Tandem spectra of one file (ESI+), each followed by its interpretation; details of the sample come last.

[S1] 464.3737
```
74.097(1000) <C4H12N+>
57.071(91) <C4H9+>
260.077(53)
261.815(51)
196.245(48)
51.934(46)
```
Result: Ion formula probably C28H50NO4+. (p = 0.86). Retention 12.1 min.

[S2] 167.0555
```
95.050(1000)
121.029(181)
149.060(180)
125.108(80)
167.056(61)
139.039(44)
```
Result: No confident match or formula. Retention 9.7 min.

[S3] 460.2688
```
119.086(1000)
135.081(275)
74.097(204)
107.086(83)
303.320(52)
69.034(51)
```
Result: Fragments with one fitting formula: 135.081 C9H11O+, 119.086 C9H11+, 107.086 C8H11+, 74.097 C4H12N+. Formula candidates: C26H38NO6+ (score 0.32, explains 71%). Retention 9.8 min.

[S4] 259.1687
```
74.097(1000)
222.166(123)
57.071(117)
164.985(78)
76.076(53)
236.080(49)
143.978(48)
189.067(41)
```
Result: Fragments with one fitting formula: 74.097 C4H12N+. Retention 11.3 min.

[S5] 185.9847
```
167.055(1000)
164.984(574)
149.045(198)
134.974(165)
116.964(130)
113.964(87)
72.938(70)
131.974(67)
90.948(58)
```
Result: Reads as inorganic or metal-containing ion. (p = 0.80). Retention 15.9 min.

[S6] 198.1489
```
69.070(1000) <C5H9+>
135.117(993) <C10H15+ (loss of CH5NO2)>
198.149(798) <C11H20NO2+ precursor>
152.144(789) <C10H18N+ (loss of CH2O2)>
93.070(543) <C7H9+>
107.086(431) <C8H11+ (loss of C3H9NO2)>
153.127(394) <C10H17O+ (loss of CH3NO)>
79.055(357) <C6H7+>
97.065(346) <C6H9O+>
67.055(268) <C5H7+>
81.070(256) <C6H9+>
111.117(211) <C8H15+ (loss of C3H5NO2)>
83.086(209) <C6H11+>
100.076(205) <C5H10NO+ (loss of C6H10O)>
57.071(198) <C4H9+>
109.101(190) <C8H13+ (loss of C3H7NO2)>
114.091(188) <C6H12NO+ (loss of C5H8O)>
95.086(187) <C7H11+>
```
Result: Ion formula probably C11H20NO2+. (p = 0.72). Retention 5.6 min.

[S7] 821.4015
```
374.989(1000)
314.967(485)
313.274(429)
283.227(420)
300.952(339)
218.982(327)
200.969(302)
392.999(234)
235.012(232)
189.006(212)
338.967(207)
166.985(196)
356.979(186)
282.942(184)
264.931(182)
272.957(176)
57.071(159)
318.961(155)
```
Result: Not annotated. Retention 14.5 min.

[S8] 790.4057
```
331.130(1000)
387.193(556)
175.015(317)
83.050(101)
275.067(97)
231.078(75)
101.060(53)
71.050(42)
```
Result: Fragments with one fitting formula: 101.060 C5H9O2+, 83.050 C5H7O+. Retention 9.6 min.

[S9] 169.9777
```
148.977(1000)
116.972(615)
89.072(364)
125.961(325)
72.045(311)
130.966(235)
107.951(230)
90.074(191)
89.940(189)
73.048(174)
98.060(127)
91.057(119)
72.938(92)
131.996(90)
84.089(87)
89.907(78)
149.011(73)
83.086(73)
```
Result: Reads as inorganic or metal-containing ion. (p = 0.80). Retention 15.0 min.

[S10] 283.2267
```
69.071(1000) <C5H9+>
83.086(645) <C6H11+>
283.226(531) <C17H31O3+ precursor>
55.055(528) <C4H7+>
57.034(525) <C3H5O+>
81.070(414) <C6H9+>
67.055(400) <C5H7+>
121.101(399) <C9H13+>
109.102(375) <C8H13+>
95.086(360) <C7H11+>
93.070(277) <C7H9+>
135.117(277) <C10H15+>
97.102(269) <C7H13+>
57.071(209) <C4H9+>
107.086(193) <C8H11+>
79.055(173) <C6H7+>
97.065(156) <C6H9O+>
123.117(127) <C9H15+>
```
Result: Ion C17H31O3+, likely [M+H-H2O]+ of C17H32O4; structure open. Likely class: Glycerolipids. (p = 0.81). Retention 14.6 min.

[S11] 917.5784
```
565.244(1000)
579.260(963) <C34H35N4O5+>
503.244(950)
639.281(804) <C36H39N4O7+>
465.228(406)
521.253(352) <C29H35N3O6+•>
552.272(292) <C30H38N3O7+>
551.265(279) <C33H35N4O4+>
479.245(175)
491.204(169)
607.254(147)
580.264(143)
537.247(133) <C29H35N3O7+•>
917.575(102) <C56H77N4O7+ precursor>
480.252(99)
504.238(66)
535.270(65)
547.234(53)
```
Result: Ion formula probably C56H77N4O7+. (p = 0.54). Retention 13.9 min.
Structure candidates for C56H76N4O7 [M+H]+, most likely first: C=Cc1c(C)c2cc3nc(c4c5nc(cc6[nH]c(cc1[nH]2)c(C)c6CC)C(C)=C5C(=O)OC4(OC)C(=O)OC)C(CCC(=O)OCC=C(C)CCCC(C)CCCC(C)CCCC(C)C)C3C (0.27); C=Cc1c2[nH]c(c1C)C=C1N=C(C(=C(O)C(=O)OC)C3=NC(=CC4=NC(=C2)C(C)=C4CC)C(C)=C3C(=O)OC)C(CCC(=O)OCC=C(C)CCCC(C)CCCC(C)CCCC(C)C)C1C (0.04); none of these (0.69)

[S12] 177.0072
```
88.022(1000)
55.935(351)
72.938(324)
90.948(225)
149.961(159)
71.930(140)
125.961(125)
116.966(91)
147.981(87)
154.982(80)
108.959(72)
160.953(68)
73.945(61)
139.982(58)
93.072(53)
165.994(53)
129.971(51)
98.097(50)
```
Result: Reads as inorganic or metal-containing ion. (p = 0.80). Retention 6.0 min.

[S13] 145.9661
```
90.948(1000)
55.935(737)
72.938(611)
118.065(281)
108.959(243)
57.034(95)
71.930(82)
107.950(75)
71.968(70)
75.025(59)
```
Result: Reads as inorganic or metal-containing ion. (p = 0.80). Retention 15.5 min.

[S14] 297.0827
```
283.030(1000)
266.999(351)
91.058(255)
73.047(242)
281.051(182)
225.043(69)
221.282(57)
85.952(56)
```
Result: Reads as iron adduct ion (FeC10H25O4S+). (p = 0.68). Retention 10.7 min.

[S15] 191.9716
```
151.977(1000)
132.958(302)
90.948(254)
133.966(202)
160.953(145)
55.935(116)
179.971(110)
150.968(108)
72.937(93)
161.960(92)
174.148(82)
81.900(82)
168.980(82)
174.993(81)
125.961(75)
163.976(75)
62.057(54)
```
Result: Reads as inorganic or metal-containing ion. (p = 0.80). Retention 7.1 min.

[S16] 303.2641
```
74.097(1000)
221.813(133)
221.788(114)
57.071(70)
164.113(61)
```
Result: Fragments with one fitting formula: 74.097 C4H12N+. Formula candidates: C16H35N2O3+ (score 0.25, explains 45%). Retention 6.4 min.

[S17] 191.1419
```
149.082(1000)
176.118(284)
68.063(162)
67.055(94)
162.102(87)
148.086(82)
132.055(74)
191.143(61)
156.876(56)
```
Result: Fragments with one fitting formula: 67.055 C5H7+. Retention 13.6 min.

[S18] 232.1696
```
232.170(1000) <C15H22NO+ precursor>
161.083(134) <C10H11NO+•>
174.128(102) <C12H16N+ (loss of C3H6O)>
224.047(40)
205.848(33)
150.897(31)
```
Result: Ion C15H22NO+, likely [M+H]+ of C15H21NO; structure open. (p = 0.75). Retention 11.1 min.

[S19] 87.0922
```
87.092(1000) <C4H11N2+ precursor>
70.066(437) <C4H8N+ (loss of NH3)>
69.070(138)
59.050(72)
59.061(49) <C2H7N2+ (loss of C2H4)>
55.055(37)
```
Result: Ion C4H11N2+, likely [M+H]+ of C4H10N2; structure open. (p = 0.75). Retention 11.8 min.

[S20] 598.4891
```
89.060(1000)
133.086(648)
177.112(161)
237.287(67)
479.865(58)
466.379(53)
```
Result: Ion C31H68NO9+, likely [M+NH4]+ of C31H64O9; structure open. This scan alone may not settle the call. (p = 0.91). Retention 11.1 min.
Structure candidates for C31H64O9 [M+NH4]+, most likely first: CCCCCCCCCCCCCCCOCCOCCOCCOCCOCCOCCOCCOCCO (0.43); CC(C)CCCC(C)CCCC(C)CCOCCOCCOCCOCCOCCOCCOCCOCCO (0.05); CCCCCCCCCCCCCOCC(C)OCC(C)OCCOCCOCCOCCOCCOCCO (0.03); none of these (0.49)

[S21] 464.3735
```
74.097(1000) <C4H12N+>
57.071(148) <C4H9+>
220.275(147)
71.086(102) <C5H11+>
149.024(68) <C8H5O3+>
391.182(67)
84.871(64)
74.039(61)
94.015(52)
```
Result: Ion formula probably C28H50NO4+. (p = 0.78). Retention 11.5 min.

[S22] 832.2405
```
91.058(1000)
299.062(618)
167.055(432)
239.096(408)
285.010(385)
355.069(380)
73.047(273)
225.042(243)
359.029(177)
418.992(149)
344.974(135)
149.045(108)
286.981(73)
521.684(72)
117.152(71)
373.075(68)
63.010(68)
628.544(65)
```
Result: Reads as siloxane background ion. (p = 0.95). Retention 13.8 min.

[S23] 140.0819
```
98.072(1000) <C4H8N3+ (loss of C2H2O)>
122.071(587) <C6H8N3+ (loss of H2O)>
140.082(387) <C6H10N3O+ precursor>
116.972(284)
58.066(279) <C3H8N+ (loss of C3H2N2O)>
58.029(196) <C2H4NO+ (loss of C4H6N2)>
69.034(135) <C4H5O+ (loss of C2H5N3)>
97.065(119)
84.081(85) <C5H10N+ (loss of CN2O)>
99.055(77) <C4H7N2O+ (loss of C2H3N)>
57.045(76) <C2H5N2+ (loss of C4H5NO)>
57.935(75)
98.097(70)
99.092(67)
71.061(62) <C3H7N2+ (loss of C3H3NO)>
74.097(61)
59.061(61) <C2H7N2+ (loss of C4H3NO)>
82.066(60) <C5H8N+ (loss of CH2N2O)>
```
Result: Ion C6H10N3O+, likely [M+H]+ of C6H9N3O; structure open. (p = 0.82). Retention 11.6 min.

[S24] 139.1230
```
139.123(1000) <C8H15N2+ precursor>
98.097(219) <C6H12N+ (loss of C2H3N)>
111.092(103) <C6H11N2+ (loss of C2H4)>
116.972(79)
70.066(37) <C4H8N+ (loss of C4H7N)>
118.961(34)
69.098(26)
```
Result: Ion formula probably C8H15N2+. (p = 0.60). Retention 11.4 min.

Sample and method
MS platform: Q Exactive HF
Preparation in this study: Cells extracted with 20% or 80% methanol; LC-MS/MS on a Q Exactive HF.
Run type: medium control
Extract: 20% methanol
Medium: BG11
Dataset: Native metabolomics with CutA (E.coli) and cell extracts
